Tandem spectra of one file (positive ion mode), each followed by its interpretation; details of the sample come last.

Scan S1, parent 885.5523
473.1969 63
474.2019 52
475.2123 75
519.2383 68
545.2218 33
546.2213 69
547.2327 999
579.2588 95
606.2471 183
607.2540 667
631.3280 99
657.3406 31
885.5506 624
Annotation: Tentatively Pheophytin-b, C=Cc1c(C)c2cc3nc(c4c5[nH]c(cc6nc(cc1[nH]2)C(C=O)=C6CC)c(C)c5C(=O)C4C(=O)OC)C(CCC(=O)OCC=C(C)CCCC(C)CCCC(C)CCCC(C)C)C3C or a related isomer (C55H72N4O6, [M+H]+). Confidence 0.64. It comes off at 750 s.
Peak assignments: 474.2019 = C27H28N3O5+ | 519.2383 = C32H31N4O3+ | 547.2327 = C33H31N4O4+ | 579.2588 = C34H35N4O5+ | 606.2471 = C35H34N4O6+• | 607.2540 = C35H35N4O6+ | 631.3280 = C39H43N4O4+ | 885.5506 = C55H73N4O6+ (precursor)
Possible structures for C55H72N4O6 [M+H]+ (probability): Pheophytin-b, C=Cc1c(C)c2cc3nc(c4c5[nH]c(cc6nc(cc1[nH]2)C(C=O)=C6CC)c(C)c5C(=O)C4C(=O)OC)C(CCC(=O)OCC=C(C)CCCC(C)CCCC(C)CCCC(C)C)C3C (0.64) | not listed (0.36)

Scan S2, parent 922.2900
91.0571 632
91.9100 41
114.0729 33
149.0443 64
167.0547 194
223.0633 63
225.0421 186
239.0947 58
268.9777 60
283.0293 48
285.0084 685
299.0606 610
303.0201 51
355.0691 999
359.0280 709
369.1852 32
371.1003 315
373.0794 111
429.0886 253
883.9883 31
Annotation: Reads as siloxane background ion. Confidence 0.95. It comes off at 751 s.

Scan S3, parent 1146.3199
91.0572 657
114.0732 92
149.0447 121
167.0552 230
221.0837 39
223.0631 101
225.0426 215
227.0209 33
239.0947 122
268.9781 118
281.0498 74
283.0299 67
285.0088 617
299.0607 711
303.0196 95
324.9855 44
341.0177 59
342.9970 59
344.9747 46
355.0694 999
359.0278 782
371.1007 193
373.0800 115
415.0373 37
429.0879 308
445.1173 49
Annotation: Reads as siloxane background ion. Confidence 0.95. It comes off at 739 s.

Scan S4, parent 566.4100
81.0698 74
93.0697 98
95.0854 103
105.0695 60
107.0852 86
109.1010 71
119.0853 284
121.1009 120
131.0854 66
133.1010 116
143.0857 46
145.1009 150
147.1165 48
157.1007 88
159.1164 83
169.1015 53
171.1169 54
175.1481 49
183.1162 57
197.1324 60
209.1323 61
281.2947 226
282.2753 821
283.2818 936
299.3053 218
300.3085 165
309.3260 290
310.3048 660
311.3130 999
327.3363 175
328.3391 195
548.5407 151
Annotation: Low-mass fragments fit 171.1169 C13H15+, 169.1015 C13H13+, 159.1164 C12H15+, 157.1007 C12H13+, 131.0854 C10H11+, 121.1009 C9H13+, 119.0853 C9H11+, 109.1010 C8H13+, 107.0852 C8H11+, 105.0695 C8H9+, 95.0854 C7H11+, 93.0697 C7H9+, 81.0698 C6H9+. It comes off at 748 s.

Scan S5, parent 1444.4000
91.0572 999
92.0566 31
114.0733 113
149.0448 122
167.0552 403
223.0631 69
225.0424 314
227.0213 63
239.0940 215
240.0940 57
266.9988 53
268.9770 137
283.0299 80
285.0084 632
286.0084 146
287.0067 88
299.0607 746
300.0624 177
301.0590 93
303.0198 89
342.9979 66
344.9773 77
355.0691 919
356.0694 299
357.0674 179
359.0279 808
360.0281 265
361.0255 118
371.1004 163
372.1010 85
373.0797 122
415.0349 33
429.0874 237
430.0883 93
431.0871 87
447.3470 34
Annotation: Reads as siloxane background ion. Confidence 0.95. It comes off at 744 s.

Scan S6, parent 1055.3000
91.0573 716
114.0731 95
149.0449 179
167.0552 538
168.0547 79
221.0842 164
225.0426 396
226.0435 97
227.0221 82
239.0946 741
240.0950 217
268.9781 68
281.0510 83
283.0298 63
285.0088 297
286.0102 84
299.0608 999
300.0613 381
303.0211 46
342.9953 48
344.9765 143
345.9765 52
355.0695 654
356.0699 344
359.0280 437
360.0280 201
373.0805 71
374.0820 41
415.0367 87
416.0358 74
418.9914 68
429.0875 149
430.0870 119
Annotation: Reads as siloxane background ion. Confidence 0.95. It comes off at 748 s.

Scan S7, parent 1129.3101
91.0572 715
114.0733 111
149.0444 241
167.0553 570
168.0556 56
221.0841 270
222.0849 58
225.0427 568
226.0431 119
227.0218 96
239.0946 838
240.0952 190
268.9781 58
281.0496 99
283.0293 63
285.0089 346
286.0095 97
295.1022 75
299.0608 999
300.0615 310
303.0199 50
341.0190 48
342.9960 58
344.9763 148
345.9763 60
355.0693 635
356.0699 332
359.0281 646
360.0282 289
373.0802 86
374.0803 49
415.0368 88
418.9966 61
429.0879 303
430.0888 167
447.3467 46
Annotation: Reads as siloxane background ion. Confidence 0.95. It comes off at 741 s.

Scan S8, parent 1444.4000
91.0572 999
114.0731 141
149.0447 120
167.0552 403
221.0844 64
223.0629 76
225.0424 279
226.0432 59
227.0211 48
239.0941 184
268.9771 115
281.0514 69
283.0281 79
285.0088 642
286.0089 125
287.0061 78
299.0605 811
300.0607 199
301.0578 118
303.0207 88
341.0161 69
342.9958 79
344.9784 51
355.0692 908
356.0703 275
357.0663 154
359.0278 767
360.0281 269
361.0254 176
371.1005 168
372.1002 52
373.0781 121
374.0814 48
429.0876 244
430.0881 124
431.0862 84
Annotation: Reads as siloxane background ion. Confidence 0.95. It comes off at 749 s.

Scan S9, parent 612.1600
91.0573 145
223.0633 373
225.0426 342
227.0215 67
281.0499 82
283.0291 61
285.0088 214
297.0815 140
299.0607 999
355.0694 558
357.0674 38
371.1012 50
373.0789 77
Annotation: Reads as siloxane background ion. Confidence 0.95. It comes off at 744 s.

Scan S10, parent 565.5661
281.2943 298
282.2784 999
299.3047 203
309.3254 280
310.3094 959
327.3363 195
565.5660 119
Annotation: Likely N-[2-(hexadecanoylamino)ethyl]octadecanamide, CCCCCCCCCCCCCCCCCC(=O)NCCNC(=O)CCCCCCCCCCCCCCC or a close isomer (C36H72N2O2, [M+H]+). Class: Fatty Acyls. Confidence 0.73. It comes off at 747 s.
Peak assignments: 281.2943 = C18H37N2+ | 282.2784 = C18H36NO+ | 299.3047 = C18H39N2O+ | 309.3254 = C20H41N2+ | 310.3094 = C20H40NO+ | 327.3363 = C20H43N2O+ | 565.5660 = C36H73N2O2+ (precursor)
Possible structures for C36H72N2O2 [M+H]+ (probability): N-[2-(hexadecanoylamino)ethyl]octadecanamide, CCCCCCCCCCCCCCCCCC(=O)NCCNC(=O)CCCCCCCCCCCCCCC (0.73) | not listed (0.27)

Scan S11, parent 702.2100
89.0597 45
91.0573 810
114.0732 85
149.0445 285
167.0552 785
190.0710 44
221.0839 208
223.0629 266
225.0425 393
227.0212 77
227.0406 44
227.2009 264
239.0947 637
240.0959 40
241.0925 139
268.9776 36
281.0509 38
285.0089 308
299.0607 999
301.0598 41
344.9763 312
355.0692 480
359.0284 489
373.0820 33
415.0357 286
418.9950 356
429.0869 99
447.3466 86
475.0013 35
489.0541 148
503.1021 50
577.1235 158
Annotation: Reads as siloxane background ion. Confidence 0.95. It comes off at 740 s.

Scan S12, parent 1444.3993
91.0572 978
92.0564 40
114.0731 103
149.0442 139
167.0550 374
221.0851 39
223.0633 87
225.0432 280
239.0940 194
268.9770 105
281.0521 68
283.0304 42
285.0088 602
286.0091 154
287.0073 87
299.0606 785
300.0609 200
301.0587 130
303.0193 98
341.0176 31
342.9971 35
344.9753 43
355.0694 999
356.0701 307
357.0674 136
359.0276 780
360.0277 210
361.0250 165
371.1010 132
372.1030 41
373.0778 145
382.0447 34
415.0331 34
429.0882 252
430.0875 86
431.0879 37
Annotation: Reads as siloxane background ion. Confidence 0.95. It comes off at 742 s.

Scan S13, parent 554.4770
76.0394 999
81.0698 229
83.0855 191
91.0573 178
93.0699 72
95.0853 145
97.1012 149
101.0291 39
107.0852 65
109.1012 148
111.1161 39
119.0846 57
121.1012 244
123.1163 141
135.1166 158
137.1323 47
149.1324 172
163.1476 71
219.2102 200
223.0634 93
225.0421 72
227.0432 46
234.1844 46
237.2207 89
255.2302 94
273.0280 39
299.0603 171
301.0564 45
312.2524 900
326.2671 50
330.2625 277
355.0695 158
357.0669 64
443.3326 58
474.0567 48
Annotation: Tentatively CC(C)CCCCCCCCCCCC(=O)OC(CCCCCCCCCCC(C)C)CC(=O)NCC(=O)O or a related isomer (C33H63NO5, [M+H]+). Class: Carboxylic acids and derivatives. Confidence 0.52. It comes off at 744 s.
Peak assignments: 76.0394 = C2H6NO2+ | 81.0698 = C6H9+ | 83.0855 = C6H11+ | 93.0699 = C7H9+ | 95.0853 = C7H11+ | 97.1012 = C7H13+ | 107.0852 = C8H11+ | 109.1012 = C8H13+ | 119.0846 = C9H11+ | 121.1012 = C9H13+ | 123.1163 = C9H15+ | 135.1166 = C10H15+ | 137.1323 = C10H17+ | 149.1324 = C11H17+ | 163.1476 = C12H19+ | 219.2102 = C16H27+ | 234.1844 = C15H24NO+ | 237.2207 = C16H29O+ | 312.2524 = C18H34NO3+ | 326.2671 = C19H36NO3+ | 330.2625 = C18H36NO4+
Possible structures for C33H63NO5 [M+H]+ (probability): Topostin B-553, CCCCCCCCCCCCCC(CC(=O)NCC(=O)O)OC(=O)CCCCCCCCCCCC(C)C (0.10) | CC(C)CCCCCCCCCCCC(=O)OC(CCCCCCCCCCC(C)C)CC(=O)NCC(=O)O (0.05) | not listed (0.85)

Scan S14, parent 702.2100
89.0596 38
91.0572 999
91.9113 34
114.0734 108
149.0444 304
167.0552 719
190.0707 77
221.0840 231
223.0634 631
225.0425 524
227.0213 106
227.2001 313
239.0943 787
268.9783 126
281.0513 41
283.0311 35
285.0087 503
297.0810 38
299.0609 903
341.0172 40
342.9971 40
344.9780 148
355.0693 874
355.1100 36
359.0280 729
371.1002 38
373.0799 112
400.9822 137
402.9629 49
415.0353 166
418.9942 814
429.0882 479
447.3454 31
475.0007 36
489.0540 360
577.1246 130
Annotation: Reads as siloxane background ion. Confidence 0.95. It comes off at 748 s.

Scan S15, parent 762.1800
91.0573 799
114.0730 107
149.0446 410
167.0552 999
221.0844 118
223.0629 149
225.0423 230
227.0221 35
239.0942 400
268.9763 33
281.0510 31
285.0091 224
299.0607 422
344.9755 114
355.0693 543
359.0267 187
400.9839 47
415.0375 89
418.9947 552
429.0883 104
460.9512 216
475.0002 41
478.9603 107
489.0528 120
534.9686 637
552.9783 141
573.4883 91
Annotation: Reads as siloxane background ion. Confidence 0.95. It comes off at 748 s.

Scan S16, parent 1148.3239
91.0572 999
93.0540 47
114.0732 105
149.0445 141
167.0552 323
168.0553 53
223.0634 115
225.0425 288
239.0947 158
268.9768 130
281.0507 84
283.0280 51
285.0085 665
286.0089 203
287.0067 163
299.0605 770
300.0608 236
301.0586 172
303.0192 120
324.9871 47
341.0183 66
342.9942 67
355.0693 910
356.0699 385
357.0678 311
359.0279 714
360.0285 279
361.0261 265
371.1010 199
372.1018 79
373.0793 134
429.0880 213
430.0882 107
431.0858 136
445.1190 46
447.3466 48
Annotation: Reads as siloxane background ion. Confidence 0.95. It comes off at 739 s.
